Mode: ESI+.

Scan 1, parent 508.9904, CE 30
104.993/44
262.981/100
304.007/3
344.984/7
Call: Likely inorganic or metal-containing ion. Confidence 0.80. RT 8.8 min.

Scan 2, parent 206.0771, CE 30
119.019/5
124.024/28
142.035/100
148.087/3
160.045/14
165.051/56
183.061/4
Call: Probably not a sample metabolite as such: magnesium adduct ion, MgC8H12N3O2+. Confidence 0.76. RT 8.8 min.

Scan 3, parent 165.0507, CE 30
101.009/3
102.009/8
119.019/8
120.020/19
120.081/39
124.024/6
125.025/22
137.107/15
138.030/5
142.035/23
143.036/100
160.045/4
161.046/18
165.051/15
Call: Unknown. RT 8.8 min.

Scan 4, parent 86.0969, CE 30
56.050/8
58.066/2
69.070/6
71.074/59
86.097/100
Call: Tentative composition C5H12N+. Confidence 0.84. RT 8.8 min.
Chance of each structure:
  n,n,n-trimethylethenaminium, C=C[N+](C)(C)C as [M]+, p=0.17
  diethyl(methanidylidene)azanium, [CH-]=[N+](CC)CC as [M+H]+, p=0.07
  N-ethenyl-N-methylethanamine, C=CN(C)CC as [M+H]+, p=0.03
  other, p=0.73
Peaks:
  m/z 86.097 C5H12N+ precursor
  m/z 69.070 C5H9+ loss of NH3
  m/z 56.050 C3H6N+ loss of C2H6

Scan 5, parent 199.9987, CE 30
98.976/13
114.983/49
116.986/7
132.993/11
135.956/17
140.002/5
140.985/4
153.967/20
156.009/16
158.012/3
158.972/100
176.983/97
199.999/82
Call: Likely inorganic or metal-containing ion. Confidence 0.80. RT 8.8 min.

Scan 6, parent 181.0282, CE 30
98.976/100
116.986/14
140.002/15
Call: Probably not a sample metabolite as such: calcium adduct ion, CaC6H9N2O2+. Confidence 0.89. RT 8.8 min.

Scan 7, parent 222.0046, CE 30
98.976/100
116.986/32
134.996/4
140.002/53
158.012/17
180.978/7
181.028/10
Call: Probably not a sample metabolite as such: calcium adduct ion, CaC5H10O7+. Confidence 0.91. The spectrum may be mixed. RT 8.8 min.

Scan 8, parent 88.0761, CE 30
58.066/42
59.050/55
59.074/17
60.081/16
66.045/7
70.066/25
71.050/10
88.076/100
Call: Ion C4H10NO+, likely [M+H]+ of C4H9NO; structure open. Confidence 0.86. RT 8.8 min.
Chance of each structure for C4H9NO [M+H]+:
  Morpholine, C1COCCN1, p=0.25
  Isobutyramide, CC(C)C(N)=O, p=0.13
  3,3-dimethylaziridin-2-ol, CC1(C)NC1O, p=0.07
  3-aminobut-3-en-2-ol, C=C(N)C(C)O, p=0.07
  2,3,3-trimethyloxaziridine, CN1OC1(C)C, p=0.05
  other, p=0.43
Peaks:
  m/z 88.076 C4H10NO+ precursor
  m/z 71.050 C4H7O+ loss of NH3
  m/z 70.066 C4H8N+ loss of H2O
  m/z 60.081 C3H10N+ loss of CO
  m/z 59.050 C3H7O+ loss of CH3N
  m/z 58.066 C3H8N+ loss of CH2O

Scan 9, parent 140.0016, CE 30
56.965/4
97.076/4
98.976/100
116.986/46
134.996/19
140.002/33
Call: Likely inorganic or metal-containing ion. Confidence 0.80. RT 8.8 min.

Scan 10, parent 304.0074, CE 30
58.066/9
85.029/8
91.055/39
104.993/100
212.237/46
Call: Low-mass fragments fit 91.055 C7H7+, 85.029 C4H5O2+. RT 8.8 min.

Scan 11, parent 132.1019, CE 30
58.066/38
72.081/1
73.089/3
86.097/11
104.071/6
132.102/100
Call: Ion C6H14NO2+, likely [M+H]+ of C6H13NO2; structure open. Class: Carboxylic acids and derivatives. Confidence 0.76. RT 8.8 min.
Chance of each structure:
  carboxymethyl-ethyl-dimethylazanium, CC[N+](C)(C)CC(=O)O as [M]+, p=0.07
  N,N-Diethylglycine, CCN(CC)CC(=O)O as [M+H]+, p=0.06
  other, p=0.87
Peaks:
  m/z 132.102 C6H14NO2+ precursor
  m/z 104.071 C4H10NO2+ loss of C2H4
  m/z 86.097 C5H12N+ loss of CH2O2
  m/z 58.066 C3H8N+ loss of C3H6O2

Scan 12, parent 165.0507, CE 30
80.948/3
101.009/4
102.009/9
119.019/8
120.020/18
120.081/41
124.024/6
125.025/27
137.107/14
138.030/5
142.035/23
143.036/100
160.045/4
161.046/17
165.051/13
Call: Unknown. RT 8.8 min.

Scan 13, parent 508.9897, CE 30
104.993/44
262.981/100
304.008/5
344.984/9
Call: Likely inorganic or metal-containing ion. Confidence 0.80. RT 8.8 min.

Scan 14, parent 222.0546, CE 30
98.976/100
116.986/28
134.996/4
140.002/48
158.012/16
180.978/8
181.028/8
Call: Probably not a sample metabolite as such: calcium adduct ion, CaC8H12N3O2+. Confidence 0.70. RT 8.8 min.

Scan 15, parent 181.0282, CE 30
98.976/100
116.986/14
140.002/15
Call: Probably not a sample metabolite as such: calcium adduct ion, CaC6H9N2O2+. Confidence 0.89. RT 8.8 min.

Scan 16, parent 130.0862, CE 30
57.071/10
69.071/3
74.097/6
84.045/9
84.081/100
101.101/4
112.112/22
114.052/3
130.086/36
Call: Tentatively cycloleucine, NC1(C(=O)O)CCCC1 (C6H11NO2, [M+H]+). Confidence 0.61. The spectrum may be mixed. RT 8.9 min.
Chance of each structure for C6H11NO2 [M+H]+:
  cycloleucine, NC1(C(=O)O)CCCC1, p=0.61
  Pipecolic acid, O=C(O)C1CCCCN1, p=0.05
  2-iminohexanoic acid, CCCCC(=N)C(=O)O, p=0.04
  2-imino-3-methylpentanoic acid, CCC(C)C(=N)C(=O)O, p=0.03
  other, p=0.27
Peaks:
  m/z 130.086 C6H12NO2+ precursor
  m/z 84.081 C5H10N+ loss of CH2O2
  m/z 84.045 C4H6NO+ loss of C2H6O
  m/z 74.097 C4H12N+ loss of C2O2
  m/z 57.071 C4H9+ loss of C2H3NO2

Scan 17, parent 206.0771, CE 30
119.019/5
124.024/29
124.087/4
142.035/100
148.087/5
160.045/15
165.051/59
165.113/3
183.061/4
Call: Probably not a sample metabolite as such: magnesium adduct ion, MgC8H12N3O2+. Confidence 0.76. RT 8.9 min.

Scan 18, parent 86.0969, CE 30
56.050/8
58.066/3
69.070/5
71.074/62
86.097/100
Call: Tentative composition C5H12N+. Confidence 0.84. RT 8.9 min.
Chance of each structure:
  n,n,n-trimethylethenaminium, C=C[N+](C)(C)C as [M]+, p=0.17
  diethyl(methanidylidene)azanium, [CH-]=[N+](CC)CC as [M+H]+, p=0.07
  N-ethenyl-N-methylethanamine, C=CN(C)CC as [M+H]+, p=0.03
  other, p=0.73
Peaks:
  m/z 86.097 C5H12N+ precursor
  m/z 69.070 C5H9+ loss of NH3
  m/z 58.066 C3H8N+ loss of C2H4
  m/z 56.050 C3H6N+ loss of C2H6

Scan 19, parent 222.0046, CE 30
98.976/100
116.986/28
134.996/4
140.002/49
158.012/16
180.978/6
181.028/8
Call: Probably not a sample metabolite as such: calcium adduct ion, CaC5H10O7+. Confidence 0.91. The spectrum may be mixed. RT 8.9 min.

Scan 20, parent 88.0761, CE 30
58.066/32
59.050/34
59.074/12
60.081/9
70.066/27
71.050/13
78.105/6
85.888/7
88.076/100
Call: Ion C4H10NO+, likely [M+H]+ of C4H9NO; structure open. Confidence 0.86. RT 8.9 min.
Chance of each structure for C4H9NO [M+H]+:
  Morpholine, C1COCCN1, p=0.25
  Isobutyramide, CC(C)C(N)=O, p=0.13
  3,3-dimethylaziridin-2-ol, CC1(C)NC1O, p=0.07
  3-aminobut-3-en-2-ol, C=C(N)C(C)O, p=0.07
  2,3,3-trimethyloxaziridine, CN1OC1(C)C, p=0.05
  other, p=0.43
Peaks:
  m/z 88.076 C4H10NO+ precursor
  m/z 71.050 C4H7O+ loss of NH3
  m/z 70.066 C4H8N+ loss of H2O
  m/z 60.081 C3H10N+ loss of CO
  m/z 59.050 C3H7O+ loss of CH3N
  m/z 58.066 C3H8N+ loss of CH2O

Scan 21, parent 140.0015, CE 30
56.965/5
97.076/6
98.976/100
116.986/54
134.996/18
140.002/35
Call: Likely inorganic or metal-containing ion. Confidence 0.80. RT 8.9 min.

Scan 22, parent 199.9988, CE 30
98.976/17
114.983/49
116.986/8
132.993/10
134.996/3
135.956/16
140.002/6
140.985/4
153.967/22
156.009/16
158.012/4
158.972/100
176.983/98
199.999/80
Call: Likely inorganic or metal-containing ion. Confidence 0.80. RT 8.9 min.

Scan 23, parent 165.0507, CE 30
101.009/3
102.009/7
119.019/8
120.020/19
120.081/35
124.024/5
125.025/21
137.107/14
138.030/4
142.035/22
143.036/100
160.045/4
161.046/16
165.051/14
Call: Unknown. RT 8.9 min.

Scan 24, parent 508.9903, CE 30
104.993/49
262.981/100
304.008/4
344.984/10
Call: Likely inorganic or metal-containing ion. Confidence 0.80. RT 8.9 min.

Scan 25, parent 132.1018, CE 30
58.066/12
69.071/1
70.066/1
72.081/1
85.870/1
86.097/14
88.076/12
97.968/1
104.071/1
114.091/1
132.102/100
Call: Ion C6H14NO2+, likely [M+H]+ of C6H13NO2; structure open. Class: Carboxylic acids and derivatives. Confidence 0.72. RT 8.9 min.
Chance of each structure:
  carboxymethyl-ethyl-dimethylazanium, CC[N+](C)(C)CC(=O)O as [M]+, p=0.07
  N,N-Diethylglycine, CCN(CC)CC(=O)O as [M+H]+, p=0.06
  other, p=0.87
Peaks:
  m/z 132.102 C6H14NO2+ precursor
  m/z 114.091 C6H12NO+ loss of H2O
  m/z 104.071 C4H10NO2+ loss of C2H4
  m/z 88.076 C4H10NO+ loss of C2H4O
  m/z 86.097 C5H12N+ loss of CH2O2
  m/z 72.081 C4H10N+ loss of C2H4O2
  m/z 70.066 C4H8N+ loss of C2H6O2
  m/z 69.071 C5H9+ loss of CH5NO2
  m/z 58.066 C3H8N+ loss of C3H6O2

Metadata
Species: Mus musculus
Instrument: Thermo Q Exactive HF-X Orbitrap
Study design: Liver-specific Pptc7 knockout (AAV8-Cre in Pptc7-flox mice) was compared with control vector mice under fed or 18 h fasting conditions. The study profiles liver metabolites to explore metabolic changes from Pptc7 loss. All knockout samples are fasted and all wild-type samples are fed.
Extract: acetonitrile/methanol/water 4/4/2
Treatment: fasting 18 h
Genotype: hepatic Pptc7 knockout
Method: HILIC positive mode
Material: Liver
Data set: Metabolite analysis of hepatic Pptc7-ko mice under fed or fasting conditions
